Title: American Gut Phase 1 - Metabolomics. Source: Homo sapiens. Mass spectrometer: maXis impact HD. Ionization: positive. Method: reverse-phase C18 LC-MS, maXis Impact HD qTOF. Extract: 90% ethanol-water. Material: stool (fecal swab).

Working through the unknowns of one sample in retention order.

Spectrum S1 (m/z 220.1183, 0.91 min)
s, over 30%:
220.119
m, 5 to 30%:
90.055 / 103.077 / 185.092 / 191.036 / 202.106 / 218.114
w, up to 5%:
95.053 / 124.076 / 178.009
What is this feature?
Assigned ions: 124.076 C7H10NO+, 90.055 C3H8NO2+. Likely formula C9H17NO5 ([M+H]+, ion C9H18NO5+).

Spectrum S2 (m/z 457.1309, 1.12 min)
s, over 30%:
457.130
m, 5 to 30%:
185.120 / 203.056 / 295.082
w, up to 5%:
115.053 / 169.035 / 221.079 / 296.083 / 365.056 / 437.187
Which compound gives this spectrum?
Assigned ions: 295.082 C14H15O7+, 203.056 C8H11O6+, 169.035 C4H9O7+, 115.053 C9H7+. Tentative composition C18H26NaO12+.

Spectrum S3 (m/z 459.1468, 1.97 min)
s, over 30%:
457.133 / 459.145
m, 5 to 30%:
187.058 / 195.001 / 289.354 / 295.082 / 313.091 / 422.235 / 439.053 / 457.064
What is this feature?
Tentative formulas, best first: C20H28KN4O4S+ 0.63. If right, neutral C20H28N4O4S, [M+K]+. Under C20H28KN4O4S+: fragments: 295.082 C10H16KN4O4+, 187.058 C12H11S+. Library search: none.

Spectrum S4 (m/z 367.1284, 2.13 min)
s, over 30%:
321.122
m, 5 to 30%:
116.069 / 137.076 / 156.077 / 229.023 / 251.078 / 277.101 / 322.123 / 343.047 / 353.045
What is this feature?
Precursor loses CH2O2 to 321.122. Likely formula C18H17F3N2O3 ([M+H]+, ion C18H18F3N2O3+). A better scan would help confirm this.
Possible structures for C18H17F3N2O3 [M+H]+ (probability): Ridogrel, O=C(O)CCCCON=C(c1cccnc1)c1cccc(C(F)(F)F)c1: 0.25; something else: 0.75

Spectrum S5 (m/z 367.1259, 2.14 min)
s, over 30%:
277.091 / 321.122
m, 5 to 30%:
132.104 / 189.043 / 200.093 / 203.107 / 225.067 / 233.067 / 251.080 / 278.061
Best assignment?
Precursor loses CH2O2 to 321.122. Likely formula C18H17F3N2O3 ([M+H]+, ion C18H18F3N2O3+). A better scan would help confirm this.
Possible structures for C18H17F3N2O3 [M+H]+ (probability): Ridogrel, O=C(O)CCCCON=C(c1cccnc1)c1cccc(C(F)(F)F)c1: 0.25; something else: 0.75

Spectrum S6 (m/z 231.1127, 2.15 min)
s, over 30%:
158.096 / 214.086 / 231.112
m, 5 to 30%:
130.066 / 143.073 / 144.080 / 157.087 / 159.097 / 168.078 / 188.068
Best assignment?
Precursor loses NH3 to 214.086. [M+H]+ of C13H14N2O2, probably Tetrahydroharman-3-carboxylic acid, CC1NC(C(=O)O)Cc2c1[nH]c1ccccc21. A better scan would help confirm this.
Possible structures for C13H14N2O2 [M+H]+ (probability): Tetrahydroharman-3-carboxylic acid, CC1NC(C(=O)O)Cc2c1[nH]c1ccccc21: 0.80; something else: 0.20

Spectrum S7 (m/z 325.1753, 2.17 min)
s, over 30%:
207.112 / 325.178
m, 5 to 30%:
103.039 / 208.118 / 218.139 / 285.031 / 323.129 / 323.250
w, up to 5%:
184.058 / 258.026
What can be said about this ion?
Likely formula C16H24N2O5 ([M+H]+, ion C16H25N2O5+). A better scan would help confirm this.

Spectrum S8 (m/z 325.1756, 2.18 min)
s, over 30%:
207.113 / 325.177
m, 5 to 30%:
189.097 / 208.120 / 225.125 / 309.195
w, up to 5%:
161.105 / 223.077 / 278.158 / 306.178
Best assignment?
Likely formula C16H24N2O5 ([M+H]+, ion C16H25N2O5+). A better scan would help confirm this.
